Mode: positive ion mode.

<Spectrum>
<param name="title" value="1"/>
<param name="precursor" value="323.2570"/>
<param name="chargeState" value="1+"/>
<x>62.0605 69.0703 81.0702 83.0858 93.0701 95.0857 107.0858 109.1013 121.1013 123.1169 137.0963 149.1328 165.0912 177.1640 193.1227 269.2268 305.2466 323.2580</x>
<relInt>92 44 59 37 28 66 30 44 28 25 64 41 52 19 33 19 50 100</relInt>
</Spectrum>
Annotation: Losses from the precursor: H2O to 305.2466, 3 H2O to 269.2268. The ion is C20H35O3+. Estimated probability 1.00. Retention 4.8 min.

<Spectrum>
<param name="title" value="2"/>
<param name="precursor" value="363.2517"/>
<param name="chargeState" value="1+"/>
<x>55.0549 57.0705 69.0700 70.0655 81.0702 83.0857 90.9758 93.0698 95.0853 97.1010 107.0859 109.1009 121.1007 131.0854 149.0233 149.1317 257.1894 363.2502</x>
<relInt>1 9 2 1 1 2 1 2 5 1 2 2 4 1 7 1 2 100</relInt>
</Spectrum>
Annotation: By mass alone: 109.1009 C8H13+, 107.0859 C8H11+, 95.0853 C7H11+, 93.0698 C7H9+, 83.0857 C6H11+, 81.0702 C6H9+, 69.0700 C5H9+, 57.0705 C4H9+. Retention 4.8 min.

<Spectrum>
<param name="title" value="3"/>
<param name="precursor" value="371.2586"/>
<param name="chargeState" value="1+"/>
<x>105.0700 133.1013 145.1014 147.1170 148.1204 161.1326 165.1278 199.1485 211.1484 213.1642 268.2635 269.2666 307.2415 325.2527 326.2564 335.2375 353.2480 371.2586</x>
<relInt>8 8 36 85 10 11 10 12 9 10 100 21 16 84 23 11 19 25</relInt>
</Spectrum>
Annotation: Losses from the precursor: H2O to 353.2480, 2 H2O to 335.2375, CH2O2 to 325.2527, CH2O2 + H2O to 307.2415. The ion is C24H35O3+. Class: Steroids and steroid derivatives. Estimated probability 1.00. Retention 4.8 min.
Chance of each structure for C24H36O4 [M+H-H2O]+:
  3,12-Diketocholanic acid, CC(CCC(=O)O)C1CCC2C3CCC4CC(=O)CCC4(C)C3CC(=O)C12C: 0.42
  not listed: 0.58

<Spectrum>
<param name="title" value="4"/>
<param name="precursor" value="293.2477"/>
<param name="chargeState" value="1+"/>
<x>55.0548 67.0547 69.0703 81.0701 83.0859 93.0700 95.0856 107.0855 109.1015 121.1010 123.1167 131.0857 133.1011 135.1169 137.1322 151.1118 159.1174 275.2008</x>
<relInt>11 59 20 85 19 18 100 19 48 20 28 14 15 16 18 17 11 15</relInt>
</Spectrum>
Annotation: A weak lead: FA 18:3 methyl ester, C19H32O2, [M+H]+. Estimated probability 0.58. Retention 4.8 min.

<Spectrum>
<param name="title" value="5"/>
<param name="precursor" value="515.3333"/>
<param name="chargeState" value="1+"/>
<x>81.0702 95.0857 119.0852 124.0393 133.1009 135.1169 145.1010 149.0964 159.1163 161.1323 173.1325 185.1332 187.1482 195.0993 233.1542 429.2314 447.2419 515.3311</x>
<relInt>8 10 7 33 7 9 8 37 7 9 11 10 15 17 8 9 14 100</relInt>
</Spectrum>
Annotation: By mass alone: 173.1325 C13H17+, 161.1323 C12H17+, 145.1010 C11H13+, 135.1169 C10H15+, 95.0857 C7H11+, 81.0702 C6H9+. Retention 4.8 min.

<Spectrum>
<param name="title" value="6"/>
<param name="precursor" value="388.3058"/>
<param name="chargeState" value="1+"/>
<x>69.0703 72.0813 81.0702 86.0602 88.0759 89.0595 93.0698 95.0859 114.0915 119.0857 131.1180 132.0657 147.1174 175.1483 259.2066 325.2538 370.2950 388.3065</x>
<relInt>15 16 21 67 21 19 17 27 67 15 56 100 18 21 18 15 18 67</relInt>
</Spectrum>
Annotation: Losses from the precursor: H2O to 370.2950. Ion formula probably C21H42NO5+. Estimated probability 0.68. Retention 4.9 min.

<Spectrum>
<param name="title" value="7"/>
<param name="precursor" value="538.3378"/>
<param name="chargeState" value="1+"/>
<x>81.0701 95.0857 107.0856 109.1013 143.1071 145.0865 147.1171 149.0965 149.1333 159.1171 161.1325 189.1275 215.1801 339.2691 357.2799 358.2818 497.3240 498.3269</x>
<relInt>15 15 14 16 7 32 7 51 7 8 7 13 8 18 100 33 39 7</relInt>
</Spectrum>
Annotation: By mass alone: 161.1325 C12H17+, 159.1171 C12H15+, 149.1333 C11H17+, 147.1171 C11H15+, 109.1013 C8H13+, 107.0856 C8H11+, 95.0857 C7H11+, 81.0701 C6H9+. Retention 4.9 min.

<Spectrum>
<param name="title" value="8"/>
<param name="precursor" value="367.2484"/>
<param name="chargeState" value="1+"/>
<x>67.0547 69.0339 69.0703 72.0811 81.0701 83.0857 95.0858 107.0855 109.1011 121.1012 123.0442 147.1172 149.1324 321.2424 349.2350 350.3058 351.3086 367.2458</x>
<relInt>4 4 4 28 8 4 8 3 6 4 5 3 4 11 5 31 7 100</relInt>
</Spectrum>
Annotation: Losses from the precursor: CH2O2 to 321.2424. The ion is C19H36NaO5+. Estimated probability 0.91. Retention 4.9 min.

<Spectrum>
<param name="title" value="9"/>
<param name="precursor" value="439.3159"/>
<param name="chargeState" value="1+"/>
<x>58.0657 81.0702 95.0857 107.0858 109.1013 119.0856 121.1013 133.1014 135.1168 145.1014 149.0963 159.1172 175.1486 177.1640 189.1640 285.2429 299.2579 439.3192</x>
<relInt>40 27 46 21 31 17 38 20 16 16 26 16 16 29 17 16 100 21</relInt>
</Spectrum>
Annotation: By mass alone: 133.1014 C10H13+, 121.1013 C9H13+, 119.0856 C9H11+, 109.1013 C8H13+, 107.0858 C8H11+, 95.0857 C7H11+, 81.0702 C6H9+, 58.0657 C3H8N+. Tentative formulas, best first: C24H43N2O5+, score 0.44. Retention 4.9 min.

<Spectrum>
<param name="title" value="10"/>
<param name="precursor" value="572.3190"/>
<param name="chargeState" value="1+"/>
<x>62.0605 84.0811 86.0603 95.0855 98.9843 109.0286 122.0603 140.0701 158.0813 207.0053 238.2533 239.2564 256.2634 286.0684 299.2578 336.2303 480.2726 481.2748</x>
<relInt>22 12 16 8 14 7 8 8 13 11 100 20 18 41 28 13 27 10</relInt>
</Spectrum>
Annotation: By mass alone: 95.0855 C7H11+, 86.0603 C4H8NO+, 84.0811 C5H10N+, 62.0605 C2H8NO+. Tentative formulas, best first: C25H51NO11P+, score 0.14. Retention 4.9 min.

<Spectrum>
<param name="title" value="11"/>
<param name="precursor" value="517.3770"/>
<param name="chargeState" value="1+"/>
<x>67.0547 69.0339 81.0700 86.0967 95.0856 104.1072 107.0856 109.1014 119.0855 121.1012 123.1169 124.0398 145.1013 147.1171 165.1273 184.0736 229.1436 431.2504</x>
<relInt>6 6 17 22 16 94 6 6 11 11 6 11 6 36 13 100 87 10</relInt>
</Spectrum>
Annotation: By mass alone: 147.1171 C11H15+, 145.1013 C11H13+, 121.1012 C9H13+, 119.0855 C9H11+, 104.1072 C5H14NO+, 95.0856 C7H11+, 86.0967 C5H12N+, 81.0700 C6H9+. Often a marker: 104.1072 (choline); isomers are possible. Retention 4.9 min.

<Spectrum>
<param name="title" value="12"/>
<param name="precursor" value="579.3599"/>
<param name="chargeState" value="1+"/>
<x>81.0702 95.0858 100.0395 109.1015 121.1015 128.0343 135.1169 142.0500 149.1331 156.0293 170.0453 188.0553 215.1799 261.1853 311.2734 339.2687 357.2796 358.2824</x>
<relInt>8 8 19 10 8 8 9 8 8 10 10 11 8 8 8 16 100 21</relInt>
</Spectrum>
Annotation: By mass alone: 142.0500 C6H8NO3+, 135.1169 C10H15+, 128.0343 C5H6NO3+, 121.1015 C9H13+, 109.1015 C8H13+, 100.0395 C4H6NO2+, 95.0858 C7H11+, 81.0702 C6H9+. Retention 4.9 min.

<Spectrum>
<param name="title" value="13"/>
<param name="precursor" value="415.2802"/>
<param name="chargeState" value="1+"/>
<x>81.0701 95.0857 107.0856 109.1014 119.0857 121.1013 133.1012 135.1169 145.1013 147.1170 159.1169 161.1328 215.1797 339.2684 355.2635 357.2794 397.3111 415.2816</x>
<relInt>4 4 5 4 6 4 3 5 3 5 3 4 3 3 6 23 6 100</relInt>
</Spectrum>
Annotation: Peaks explained: 147.1170 C11H15+, 135.1169 C10H15+, 119.0857 C9H11+, 107.0856 C8H11+. Likely ChenoDeoxyCholic acid, CC(CCC(=O)O)C1CCC2C3C(O)CC4CC(O)CCC4(C)C3CCC12C or a close isomer (C24H40O4, [M+Na]+). Class: Steroids and steroid derivatives. Estimated probability 0.85. Retention 5.0 min.
Chance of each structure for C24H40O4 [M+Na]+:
  Deoxycholic acid, CC(CCC(=O)O)C1CCC2C3CCC4CC(O)CCC4(C)C3CC(O)C12C: 0.30
  CC(CCC(=O)O)C1CCC2C3CCC4CC(O)CCC4(C)C3C(O)CC12C: 0.07
  ChenoDeoxyCholic acid, CC(CCC(=O)O)C1CCC2C3C(O)CC4CC(O)CCC4(C)C3CCC12C: 0.07
  not listed: 0.56

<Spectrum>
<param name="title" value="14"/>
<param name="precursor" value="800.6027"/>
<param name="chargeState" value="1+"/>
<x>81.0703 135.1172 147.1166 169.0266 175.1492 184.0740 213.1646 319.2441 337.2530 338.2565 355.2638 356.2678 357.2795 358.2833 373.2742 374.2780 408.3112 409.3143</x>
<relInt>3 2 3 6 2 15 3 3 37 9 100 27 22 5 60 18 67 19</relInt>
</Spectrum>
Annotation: Ion formula probably C48H82NO8+. Another ion of the same compound would help confirm this. Estimated probability 0.77. Retention 5.0 min.

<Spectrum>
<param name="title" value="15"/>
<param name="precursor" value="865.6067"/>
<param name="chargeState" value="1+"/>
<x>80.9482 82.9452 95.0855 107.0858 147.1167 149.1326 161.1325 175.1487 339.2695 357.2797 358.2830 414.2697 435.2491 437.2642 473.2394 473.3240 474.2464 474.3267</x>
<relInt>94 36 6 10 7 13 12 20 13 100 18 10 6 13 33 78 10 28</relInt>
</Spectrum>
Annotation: By mass alone: 161.1325 C12H17+, 149.1326 C11H17+, 147.1167 C11H15+, 107.0858 C8H11+, 95.0855 C7H11+. Retention 5.0 min.

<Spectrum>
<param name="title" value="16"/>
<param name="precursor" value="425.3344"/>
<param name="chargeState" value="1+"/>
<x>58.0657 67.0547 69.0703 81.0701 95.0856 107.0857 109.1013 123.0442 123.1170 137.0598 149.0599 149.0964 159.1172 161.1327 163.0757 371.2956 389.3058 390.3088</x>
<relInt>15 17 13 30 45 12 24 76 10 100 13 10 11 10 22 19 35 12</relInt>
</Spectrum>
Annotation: By mass alone: 159.1172 C12H15+, 109.1013 C8H13+, 107.0857 C8H11+, 95.0856 C7H11+, 81.0701 C6H9+, 69.0703 C5H9+, 67.0547 C5H7+, 58.0657 C3H8N+. Retention 5.0 min.

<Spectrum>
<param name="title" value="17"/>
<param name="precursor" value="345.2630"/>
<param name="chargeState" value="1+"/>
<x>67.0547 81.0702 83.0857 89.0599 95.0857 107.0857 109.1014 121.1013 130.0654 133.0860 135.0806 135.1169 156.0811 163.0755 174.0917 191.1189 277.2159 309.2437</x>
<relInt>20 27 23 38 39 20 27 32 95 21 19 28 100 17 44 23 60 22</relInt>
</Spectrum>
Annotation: Losses from the precursor: 2 H2O to 309.2437. Ion formula probably C19H37O5+. Estimated probability 0.74. Retention 5.0 min.

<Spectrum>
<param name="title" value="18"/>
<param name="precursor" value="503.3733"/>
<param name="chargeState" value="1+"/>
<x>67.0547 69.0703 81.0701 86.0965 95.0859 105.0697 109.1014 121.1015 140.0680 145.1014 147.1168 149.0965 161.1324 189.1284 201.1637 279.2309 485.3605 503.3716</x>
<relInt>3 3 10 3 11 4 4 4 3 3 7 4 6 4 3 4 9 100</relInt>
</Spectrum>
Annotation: By mass alone: 161.1324 C12H17+, 147.1168 C11H15+, 121.1015 C9H13+, 109.1014 C8H13+, 105.0697 C8H9+, 95.0859 C7H11+, 86.0965 C5H12N+, 81.0701 C6H9+. Often a marker: 86.0965 (leucine or isoleucine immonium); isomers are possible. Retention 5.1 min.

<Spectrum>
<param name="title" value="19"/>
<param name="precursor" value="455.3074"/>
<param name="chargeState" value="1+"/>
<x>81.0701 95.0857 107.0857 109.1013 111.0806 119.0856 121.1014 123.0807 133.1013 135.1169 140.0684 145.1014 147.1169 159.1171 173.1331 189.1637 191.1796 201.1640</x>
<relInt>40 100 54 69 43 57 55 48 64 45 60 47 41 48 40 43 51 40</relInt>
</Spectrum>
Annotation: By mass alone: 159.1171 C12H15+, 145.1014 C11H13+, 133.1013 C10H13+, 121.1014 C9H13+, 119.0856 C9H11+, 109.1013 C8H13+, 107.0857 C8H11+, 95.0857 C7H11+. Retention 5.1 min.

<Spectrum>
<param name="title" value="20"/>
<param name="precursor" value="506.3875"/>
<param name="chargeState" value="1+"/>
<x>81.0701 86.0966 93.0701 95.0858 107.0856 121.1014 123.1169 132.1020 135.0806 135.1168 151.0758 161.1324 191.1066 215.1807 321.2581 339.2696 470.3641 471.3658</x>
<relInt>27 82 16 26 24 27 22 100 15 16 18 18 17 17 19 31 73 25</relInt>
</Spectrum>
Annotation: C30H52NO5+; most likely C30H51NO5 as [M+H]+. No structure assigned. This scan alone may not settle the call. Estimated probability 0.71. Retention 5.1 min.

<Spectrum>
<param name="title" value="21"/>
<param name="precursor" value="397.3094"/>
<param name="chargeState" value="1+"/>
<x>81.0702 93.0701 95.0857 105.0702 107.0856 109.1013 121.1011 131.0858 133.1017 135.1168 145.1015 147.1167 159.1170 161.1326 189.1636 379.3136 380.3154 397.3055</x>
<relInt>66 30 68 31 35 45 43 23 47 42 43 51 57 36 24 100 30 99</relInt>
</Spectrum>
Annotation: By mass alone: 159.1170 C12H15+, 147.1167 C11H15+, 145.1015 C11H13+, 133.1017 C10H13+, 121.1011 C9H13+, 109.1013 C8H13+, 95.0857 C7H11+, 81.0702 C6H9+. Retention 5.1 min.

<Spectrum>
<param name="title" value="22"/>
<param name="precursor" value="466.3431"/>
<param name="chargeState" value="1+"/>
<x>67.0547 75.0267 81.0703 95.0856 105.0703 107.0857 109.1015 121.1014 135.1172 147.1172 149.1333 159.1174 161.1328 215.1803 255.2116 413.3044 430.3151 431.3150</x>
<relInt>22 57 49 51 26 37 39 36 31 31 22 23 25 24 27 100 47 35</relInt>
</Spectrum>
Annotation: By mass alone: 147.1172 C11H15+, 135.1172 C10H15+, 121.1014 C9H13+, 109.1015 C8H13+, 107.0857 C8H11+, 105.0703 C8H9+, 95.0856 C7H11+, 81.0703 C6H9+. Retention 5.1 min.

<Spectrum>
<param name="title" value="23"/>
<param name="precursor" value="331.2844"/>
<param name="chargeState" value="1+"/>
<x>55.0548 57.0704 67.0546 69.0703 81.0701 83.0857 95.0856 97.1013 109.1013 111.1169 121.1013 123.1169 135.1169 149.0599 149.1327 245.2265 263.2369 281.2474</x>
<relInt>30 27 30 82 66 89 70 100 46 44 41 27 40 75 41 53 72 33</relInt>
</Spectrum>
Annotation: Peaks explained: 263.2369 C18H31O+, 97.1013 C7H13+, 95.0856 C7H11+, 83.0857 C6H11+, 81.0701 C6H9+, 69.0703 C5H9+. [M+H]+ of C19H38O4; a weak lead is methyl 10,18-dihydroxyoctadecanoate, COC(=O)CCCCCCCCC(O)CCCCCCCCO or something close to it. Class: Fatty Acyls. Estimated probability 0.51. Retention 5.1 min.
Chance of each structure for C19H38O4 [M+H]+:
  methyl 9,18-dihydroxyoctadecanoate, COC(=O)CCCCCCCC(O)CCCCCCCCCO: 0.18
  methyl 10,18-dihydroxyoctadecanoate, COC(=O)CCCCCCCCC(O)CCCCCCCCO: 0.16
  methyl 9,10-dihydroxyoctadecanoate, CCCCCCCCC(O)C(O)CCCCCCCC(=O)OC: 0.04
  not listed: 0.62

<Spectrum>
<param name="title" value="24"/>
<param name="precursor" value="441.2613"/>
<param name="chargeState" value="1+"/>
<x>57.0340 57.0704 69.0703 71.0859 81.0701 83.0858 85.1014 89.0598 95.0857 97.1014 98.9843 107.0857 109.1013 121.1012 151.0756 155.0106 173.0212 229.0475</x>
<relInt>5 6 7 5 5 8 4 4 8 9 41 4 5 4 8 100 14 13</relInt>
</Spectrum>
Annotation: Peaks explained: 229.0475 C6H14O7P+, 173.0212 C3H10O6P+, 155.0106 C3H8O5P+, 98.9843 H4O4P+, 97.1014 C7H13+, 83.0858 C6H11+. A weak lead: LPG O-14:1, C20H41O8P, [M+H]+. Estimated probability 0.62. Retention 5.1 min.

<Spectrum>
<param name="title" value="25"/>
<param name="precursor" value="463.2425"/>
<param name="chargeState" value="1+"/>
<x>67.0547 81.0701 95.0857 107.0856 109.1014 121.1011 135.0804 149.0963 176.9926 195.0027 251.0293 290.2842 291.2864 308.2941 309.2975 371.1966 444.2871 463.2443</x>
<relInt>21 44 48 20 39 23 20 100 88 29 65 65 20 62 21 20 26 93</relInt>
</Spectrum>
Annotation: Likely the lipid LPG O-14:1 (C20H41O8P, [M+Na]+). Estimated probability 0.78. Retention 5.1 min.

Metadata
Organism or sample type: Mus musculus
MS platform: QExactive
Preparation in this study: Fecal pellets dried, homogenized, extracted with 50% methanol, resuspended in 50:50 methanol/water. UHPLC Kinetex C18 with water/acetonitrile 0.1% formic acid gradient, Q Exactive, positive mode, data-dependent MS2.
Study design: Male DBA/2J mice were treated chronically with paroxetine, an SSRI antidepressant, or vehicle for two weeks. Fecal pellets were collected after 1 and 2 weeks to test how the drug changes the fecal metabolome, especially bile acids.
This injection: time: 1 week; strain: DBA/2J; material: feces
Data set: Mouse Paroxetine administration
